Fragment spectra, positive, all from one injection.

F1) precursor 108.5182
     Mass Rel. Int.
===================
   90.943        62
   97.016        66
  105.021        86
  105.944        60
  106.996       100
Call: Reads as inorganic or metal-containing ion. A better scan would help confirm this. Confidence 0.78. It comes off at 597 s.

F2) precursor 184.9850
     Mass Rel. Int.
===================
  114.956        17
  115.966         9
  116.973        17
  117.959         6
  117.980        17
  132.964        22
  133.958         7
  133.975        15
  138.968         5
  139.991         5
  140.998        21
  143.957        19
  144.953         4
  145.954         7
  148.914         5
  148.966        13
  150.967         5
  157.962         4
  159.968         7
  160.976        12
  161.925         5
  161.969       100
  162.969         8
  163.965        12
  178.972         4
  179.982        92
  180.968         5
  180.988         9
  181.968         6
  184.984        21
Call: Reads as inorganic or metal-containing ion. A better scan would help confirm this. Confidence 0.78. It comes off at 597 s.

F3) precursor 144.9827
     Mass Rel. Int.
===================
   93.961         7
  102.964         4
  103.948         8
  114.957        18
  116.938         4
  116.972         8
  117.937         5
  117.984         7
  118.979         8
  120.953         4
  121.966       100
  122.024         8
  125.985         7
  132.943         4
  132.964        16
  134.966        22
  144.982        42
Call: Ion formula probably C5H2N2NaS+. Some main peaks are unassigned, so the spectrum may be mixed. It comes off at 597 s.

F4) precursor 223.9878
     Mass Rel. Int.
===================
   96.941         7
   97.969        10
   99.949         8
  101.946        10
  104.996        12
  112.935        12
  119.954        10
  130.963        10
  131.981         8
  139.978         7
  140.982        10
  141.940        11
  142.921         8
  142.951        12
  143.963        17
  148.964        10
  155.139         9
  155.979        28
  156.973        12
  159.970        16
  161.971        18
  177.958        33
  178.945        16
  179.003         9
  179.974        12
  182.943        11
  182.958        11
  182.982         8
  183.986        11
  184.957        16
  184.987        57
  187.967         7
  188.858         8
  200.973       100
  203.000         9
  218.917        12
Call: Reads as inorganic or metal-containing ion. A better scan would help confirm this. Confidence 0.78. It comes off at 598 s.

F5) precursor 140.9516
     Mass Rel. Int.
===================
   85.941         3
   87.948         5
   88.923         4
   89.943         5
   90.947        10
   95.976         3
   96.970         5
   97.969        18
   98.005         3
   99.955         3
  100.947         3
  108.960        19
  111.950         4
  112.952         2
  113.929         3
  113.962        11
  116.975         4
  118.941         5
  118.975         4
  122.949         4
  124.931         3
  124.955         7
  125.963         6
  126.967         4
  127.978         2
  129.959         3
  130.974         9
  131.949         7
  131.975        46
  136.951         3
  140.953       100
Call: Reads as inorganic or metal-containing ion. A better scan would help confirm this. Confidence 0.78. It comes off at 598 s.

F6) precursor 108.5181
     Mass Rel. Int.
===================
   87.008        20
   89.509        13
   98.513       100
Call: Reads as inorganic or metal-containing ion. A better scan would help confirm this. Confidence 0.78. It comes off at 599 s.

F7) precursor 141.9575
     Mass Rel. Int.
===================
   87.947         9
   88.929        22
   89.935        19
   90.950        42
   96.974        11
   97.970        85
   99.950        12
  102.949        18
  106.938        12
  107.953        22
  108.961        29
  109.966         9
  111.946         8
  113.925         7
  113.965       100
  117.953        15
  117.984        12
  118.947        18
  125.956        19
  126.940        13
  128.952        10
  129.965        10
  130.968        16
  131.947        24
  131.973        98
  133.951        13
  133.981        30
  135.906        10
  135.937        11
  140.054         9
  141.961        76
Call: Reads as inorganic or metal-containing ion. Confidence 0.80. It comes off at 599 s.

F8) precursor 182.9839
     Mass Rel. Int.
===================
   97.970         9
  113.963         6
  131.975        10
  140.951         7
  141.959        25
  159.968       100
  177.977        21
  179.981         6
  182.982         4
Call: Reads as inorganic or metal-containing ion. Confidence 0.80. It comes off at 600 s.

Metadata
Source: Homo sapiens
Instrument: maXis
This injection: clinical group: deceased; treatment: decomposition of donor body outdoors; method: reverse phase C18, positive ESI, maXis II; extract: 80% methanol; material: skin swab
Title: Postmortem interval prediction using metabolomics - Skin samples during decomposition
